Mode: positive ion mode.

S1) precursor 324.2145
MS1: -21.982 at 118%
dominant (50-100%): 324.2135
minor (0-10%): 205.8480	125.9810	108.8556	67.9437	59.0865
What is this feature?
Best ion formula, uncertain: C18H30NO4+. This scan alone may not settle the call. Observed at 132 s. Collision energy 35.

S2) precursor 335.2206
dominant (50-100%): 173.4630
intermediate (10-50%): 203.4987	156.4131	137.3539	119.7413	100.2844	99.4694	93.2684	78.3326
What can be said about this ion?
Ion formula C20H31O4+; adduct and structure open. This scan alone may not settle the call. Much of the strong signal is not assigned to this ion. Observed at 132 s. Collision energy 35.

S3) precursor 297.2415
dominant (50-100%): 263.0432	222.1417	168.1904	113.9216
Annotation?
Best ion formula, uncertain: C18H33O3+. Observed at 132 s. Collision energy 35.

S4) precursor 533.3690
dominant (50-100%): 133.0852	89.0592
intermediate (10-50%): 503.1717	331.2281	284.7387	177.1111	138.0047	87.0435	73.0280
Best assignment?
Ranked ion formulas (unconfirmed): C27H54N2O6P+ 0.21. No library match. Observed at 133 s. Collision energy 35.

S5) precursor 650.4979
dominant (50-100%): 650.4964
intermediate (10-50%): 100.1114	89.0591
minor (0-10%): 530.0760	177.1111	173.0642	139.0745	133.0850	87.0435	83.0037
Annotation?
Formula: undetermined. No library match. The spectrum may be mixed. Observed at 133 s. Collision energy 35.

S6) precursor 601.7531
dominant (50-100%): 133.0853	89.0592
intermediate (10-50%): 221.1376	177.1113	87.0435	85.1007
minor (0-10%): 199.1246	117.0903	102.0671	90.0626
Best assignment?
Formula: undetermined. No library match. The spectrum may be mixed. Observed at 134 s. Collision energy 35.

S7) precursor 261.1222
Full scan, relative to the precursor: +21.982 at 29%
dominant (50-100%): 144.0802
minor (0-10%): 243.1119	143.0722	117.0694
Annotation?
Tentatively O=C(O)CCC(=O)NCCc1c[nH]c2ccccc12 (C14H16N2O3, [M+H]+). Estimated probability 0.59. Observed at 134 s. Collision energy 35.
Peaks:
- m/z 144.0802 C10H10N+
Chance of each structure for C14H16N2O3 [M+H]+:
- O=C(O)CCC(=O)NCCc1c[nH]c2ccccc12 59%
- not listed 41%

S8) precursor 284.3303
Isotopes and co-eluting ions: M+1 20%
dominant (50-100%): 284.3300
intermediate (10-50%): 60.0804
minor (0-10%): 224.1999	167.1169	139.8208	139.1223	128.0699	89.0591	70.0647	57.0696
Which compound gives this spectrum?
Ion formula C19H42N+; adduct and structure open. This scan alone may not settle the call. Observed at 135 s. Collision energy 35.

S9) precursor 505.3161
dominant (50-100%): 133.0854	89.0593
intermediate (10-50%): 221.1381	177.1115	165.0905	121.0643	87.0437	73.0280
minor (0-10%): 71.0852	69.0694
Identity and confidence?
Formula: undetermined. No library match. The spectrum may be mixed. Observed at 135 s. Collision energy 35.

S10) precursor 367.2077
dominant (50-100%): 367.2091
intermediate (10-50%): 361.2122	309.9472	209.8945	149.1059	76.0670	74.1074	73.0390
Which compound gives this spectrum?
Best ion formula, uncertain: C18H32NaO6+. This scan alone may not settle the call. Much of the strong signal is not assigned to this ion. The spectrum may be mixed. Observed at 135 s. Collision energy 35.

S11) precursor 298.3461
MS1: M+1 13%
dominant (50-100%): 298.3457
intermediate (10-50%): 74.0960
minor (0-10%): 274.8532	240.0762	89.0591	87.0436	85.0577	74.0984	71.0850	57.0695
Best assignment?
Ion formula C20H44N+; adduct and structure open. Likely class: Organonitrogen compounds. This scan alone may not settle the call. Estimated probability 0.97. Observed at 135 s. Collision energy 35.
Peaks:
- m/z 57.0695 C4H9+
- m/z 71.0850 C5H11+
- m/z 74.0960 C4H12N+
- m/z 298.3457 C20H44N+ (precursor)

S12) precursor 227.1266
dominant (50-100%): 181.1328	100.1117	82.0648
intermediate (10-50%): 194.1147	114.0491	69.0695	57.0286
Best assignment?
Best ion formula, uncertain: C12H19O4+. This scan alone may not settle the call. Much of the strong signal is not assigned to this ion. The spectrum may be mixed. Observed at 135 s. Collision energy 35.

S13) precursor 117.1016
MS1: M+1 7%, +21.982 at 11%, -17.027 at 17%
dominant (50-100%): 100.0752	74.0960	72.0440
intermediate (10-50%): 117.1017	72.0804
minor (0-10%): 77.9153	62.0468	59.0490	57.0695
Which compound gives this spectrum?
[M+H]+ of C5H12N2O, probably 1,1-diethylurea, CCN(CC)C(N)=O. Estimated probability 0.74. Observed at 136 s. Collision energy 35.
Peaks:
- m/z 57.0695 C4H9+ (loss of CH4N2O)
- m/z 59.0490 C3H7O+ (loss of C2H6N2)
- m/z 72.0440 C3H6NO+ (loss of C2H7N)
- m/z 72.0804 C4H10N+ (loss of CH3NO)
- m/z 74.0960 C4H12N+ (loss of HNCO)
- m/z 100.0752 C5H10NO+ (loss of NH3)
- m/z 117.1017 C5H13N2O+ (precursor)
Chance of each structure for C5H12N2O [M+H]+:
- 1,1-diethylurea, CCN(CC)C(N)=O 74%
- not listed 26%

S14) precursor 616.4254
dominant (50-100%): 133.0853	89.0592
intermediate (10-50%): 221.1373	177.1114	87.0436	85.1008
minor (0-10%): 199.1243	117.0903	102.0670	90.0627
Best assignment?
Formula: undetermined. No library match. The spectrum may be mixed. Observed at 137 s. Collision energy 35.

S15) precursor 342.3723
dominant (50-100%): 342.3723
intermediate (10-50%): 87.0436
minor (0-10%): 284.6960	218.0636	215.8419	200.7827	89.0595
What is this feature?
Ion formula C22H48NO+; adduct and structure open. This scan alone may not settle the call. Observed at 137 s. Collision energy 35.

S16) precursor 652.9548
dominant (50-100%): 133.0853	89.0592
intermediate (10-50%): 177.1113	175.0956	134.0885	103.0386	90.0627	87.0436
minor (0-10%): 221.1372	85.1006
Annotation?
Formula: undetermined. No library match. Observed at 138 s. Collision energy 35.

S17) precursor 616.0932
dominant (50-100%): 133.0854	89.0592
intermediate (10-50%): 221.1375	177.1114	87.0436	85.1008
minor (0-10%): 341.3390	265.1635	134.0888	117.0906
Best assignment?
Formula: undetermined. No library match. The spectrum may be mixed. Observed at 139 s. Collision energy 35.

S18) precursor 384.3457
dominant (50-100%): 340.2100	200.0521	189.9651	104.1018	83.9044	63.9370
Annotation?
Ion formula C23H46NO3+; adduct and structure open. This scan alone may not settle the call. Much of the strong signal is not assigned to this ion. Observed at 140 s. Collision energy 35.

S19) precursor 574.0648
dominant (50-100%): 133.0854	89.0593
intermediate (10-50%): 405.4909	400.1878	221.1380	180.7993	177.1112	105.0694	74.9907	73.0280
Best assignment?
Formula: undetermined. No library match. Observed at 140 s. Collision energy 35.

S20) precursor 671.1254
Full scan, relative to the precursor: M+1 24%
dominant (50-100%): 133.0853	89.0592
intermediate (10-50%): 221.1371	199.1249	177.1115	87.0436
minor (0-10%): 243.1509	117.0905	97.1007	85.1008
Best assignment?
Likely multiply charged ion. This ion alone may not settle the call. Estimated probability 0.90. Observed at 140 s. Collision energy 35.

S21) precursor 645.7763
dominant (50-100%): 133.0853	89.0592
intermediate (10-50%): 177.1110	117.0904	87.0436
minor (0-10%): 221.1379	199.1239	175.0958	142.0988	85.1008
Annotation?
Formula: undetermined. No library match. The spectrum may be mixed. Observed at 141 s. Collision energy 35.

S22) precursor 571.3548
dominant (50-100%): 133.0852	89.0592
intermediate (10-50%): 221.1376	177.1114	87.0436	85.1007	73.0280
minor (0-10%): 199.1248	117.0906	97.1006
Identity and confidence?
Formula: undetermined. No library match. Observed at 142 s. Collision energy 35.

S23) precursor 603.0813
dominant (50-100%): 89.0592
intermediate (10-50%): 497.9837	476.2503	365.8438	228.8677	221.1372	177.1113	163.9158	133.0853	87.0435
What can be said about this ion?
Ranked ion formulas (unconfirmed): C23H23O19+ 0.83. If right, neutral C23H22O19, [M+H]+. Under C23H23O19+: main product ions: 133.0853 C6H13O3+, 89.0592 C4H9O2+, 87.0435 C4H7O2+. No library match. The spectrum may be mixed. Observed at 144 s. Collision energy 35.

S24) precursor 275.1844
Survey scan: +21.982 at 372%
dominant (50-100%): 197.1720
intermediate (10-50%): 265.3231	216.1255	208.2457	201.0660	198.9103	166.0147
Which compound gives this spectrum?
Ion formula C14H27O5+; adduct and structure open. This scan alone may not settle the call. Much of the strong signal is not assigned to this ion. Observed at 144 s. Collision energy 35.

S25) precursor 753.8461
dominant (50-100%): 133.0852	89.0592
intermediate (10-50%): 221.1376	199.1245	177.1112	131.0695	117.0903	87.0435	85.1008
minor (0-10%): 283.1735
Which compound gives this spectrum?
Formula: undetermined. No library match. The spectrum may be mixed. Observed at 146 s. Collision energy 35.

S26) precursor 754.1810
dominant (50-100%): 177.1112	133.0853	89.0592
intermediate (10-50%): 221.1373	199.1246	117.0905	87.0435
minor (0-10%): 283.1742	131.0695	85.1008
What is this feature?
Formula: undetermined. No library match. The spectrum may be mixed. Observed at 146 s. Collision energy 35.

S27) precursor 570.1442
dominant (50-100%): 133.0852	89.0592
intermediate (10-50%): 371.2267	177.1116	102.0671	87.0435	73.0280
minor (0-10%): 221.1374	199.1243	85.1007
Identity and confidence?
Formula: undetermined. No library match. The spectrum may be mixed. Observed at 146 s. Collision energy 35.

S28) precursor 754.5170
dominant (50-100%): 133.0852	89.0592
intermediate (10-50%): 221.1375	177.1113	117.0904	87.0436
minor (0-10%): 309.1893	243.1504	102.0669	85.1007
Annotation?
Formula: undetermined. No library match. The spectrum may be mixed. Observed at 147 s. Collision energy 35.

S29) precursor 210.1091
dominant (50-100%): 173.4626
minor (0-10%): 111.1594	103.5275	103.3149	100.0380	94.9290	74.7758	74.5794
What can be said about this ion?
Best ion formula, uncertain: C9H17NNaO3+. This scan alone may not settle the call. Much of the strong signal is not assigned to this ion. The spectrum may be mixed. Observed at 147 s. Collision energy 35.

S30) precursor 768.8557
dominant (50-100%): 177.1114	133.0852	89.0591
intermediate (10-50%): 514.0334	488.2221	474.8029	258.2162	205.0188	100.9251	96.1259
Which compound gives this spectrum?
Formula: undetermined. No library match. The spectrum may be mixed. Observed at 148 s. Collision energy 35.

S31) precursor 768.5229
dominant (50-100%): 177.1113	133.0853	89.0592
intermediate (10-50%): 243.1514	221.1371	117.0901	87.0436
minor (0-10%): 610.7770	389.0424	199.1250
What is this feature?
Formula: undetermined. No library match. The spectrum may be mixed. Observed at 148 s. Collision energy 35.

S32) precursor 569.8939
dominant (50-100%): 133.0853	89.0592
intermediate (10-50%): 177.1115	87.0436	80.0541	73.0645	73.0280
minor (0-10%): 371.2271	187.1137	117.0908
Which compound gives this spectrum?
Formula: undetermined. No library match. The spectrum may be mixed. Observed at 148 s. Collision energy 35.

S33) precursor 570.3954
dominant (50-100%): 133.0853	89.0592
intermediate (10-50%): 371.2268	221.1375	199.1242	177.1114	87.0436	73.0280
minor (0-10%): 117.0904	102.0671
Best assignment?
Formula: undetermined. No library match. The spectrum may be mixed. Observed at 148 s. Collision energy 35.

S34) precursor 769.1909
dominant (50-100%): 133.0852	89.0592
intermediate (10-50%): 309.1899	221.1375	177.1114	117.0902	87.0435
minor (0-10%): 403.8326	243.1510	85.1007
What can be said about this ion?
Formula: undetermined. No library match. The spectrum may be mixed. Observed at 149 s. Collision energy 35.

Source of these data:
Species: Homo sapiens
Mass spectrometer: Obitrap ID-X Tribrid
Study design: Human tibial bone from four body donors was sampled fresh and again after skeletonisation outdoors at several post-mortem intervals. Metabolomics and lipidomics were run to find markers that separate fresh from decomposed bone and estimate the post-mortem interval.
Sample: method: HILIC, positive ESI, metabolomics; material: tibial bone; clinical group: deceased body donor; decomposition stage: Skeletonised; time: 790 days post-mortem
Dataset: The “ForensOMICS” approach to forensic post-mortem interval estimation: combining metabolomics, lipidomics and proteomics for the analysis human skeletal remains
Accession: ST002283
